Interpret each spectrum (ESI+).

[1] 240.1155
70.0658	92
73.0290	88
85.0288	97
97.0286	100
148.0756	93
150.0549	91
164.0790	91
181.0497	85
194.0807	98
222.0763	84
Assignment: Likely metal adduct ion. This scan alone may not settle the call. Estimated probability 0.69. Observed at 21 s.

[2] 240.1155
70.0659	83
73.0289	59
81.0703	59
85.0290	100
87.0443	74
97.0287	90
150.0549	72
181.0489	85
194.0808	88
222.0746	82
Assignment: Likely metal adduct ion. This scan alone may not settle the call. Estimated probability 0.69. Observed at 20 s.

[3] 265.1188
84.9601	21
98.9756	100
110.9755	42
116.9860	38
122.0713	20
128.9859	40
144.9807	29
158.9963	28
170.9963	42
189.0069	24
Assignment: Probably not a sample metabolite as such: calcium adduct ion, CaC7H21N4O4+. Estimated probability 0.87. Observed at 20 s.

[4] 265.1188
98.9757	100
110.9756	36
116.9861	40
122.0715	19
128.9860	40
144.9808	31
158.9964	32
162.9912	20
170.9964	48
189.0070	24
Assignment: Probably not a sample metabolite as such: calcium adduct ion, CaC7H21N4O4+. Estimated probability 0.87. Observed at 21 s.

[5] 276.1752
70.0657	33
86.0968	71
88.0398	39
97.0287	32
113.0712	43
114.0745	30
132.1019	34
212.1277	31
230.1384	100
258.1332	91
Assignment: Likely inorganic or metal-containing ion. This scan alone may not settle the call. Estimated probability 0.76. Observed at 21 s.

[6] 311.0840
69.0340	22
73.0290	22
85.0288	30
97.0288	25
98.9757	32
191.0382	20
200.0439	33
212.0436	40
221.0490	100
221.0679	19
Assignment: Probably not a sample metabolite as such: calcium adduct ion, CaC10H23O6S+. Estimated probability 0.70. Observed at 20 s.

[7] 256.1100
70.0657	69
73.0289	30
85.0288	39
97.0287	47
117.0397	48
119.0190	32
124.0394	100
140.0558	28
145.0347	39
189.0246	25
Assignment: Likely inorganic or metal-containing ion. This scan alone may not settle the call. Estimated probability 0.78. Observed at 21 s.

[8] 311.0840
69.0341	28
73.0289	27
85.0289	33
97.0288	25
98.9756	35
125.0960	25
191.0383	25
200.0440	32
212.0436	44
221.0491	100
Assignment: Probably not a sample metabolite as such: calcium adduct ion, CaC10H23O6S+. This scan alone may not settle the call. Estimated probability 0.69. Observed at 21 s.

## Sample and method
Source given for the study: chemicals
Mass spectrometer: Q Exactive Plus
Study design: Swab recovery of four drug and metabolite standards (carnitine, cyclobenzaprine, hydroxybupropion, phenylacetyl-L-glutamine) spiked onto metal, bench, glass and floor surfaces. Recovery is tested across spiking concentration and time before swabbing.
Sample metadata: setting: Metal surface; material: hydroxybupropion; dose: 0.0005 uM; time: 40320 min
Study: Swabbing Project Massive Documents data
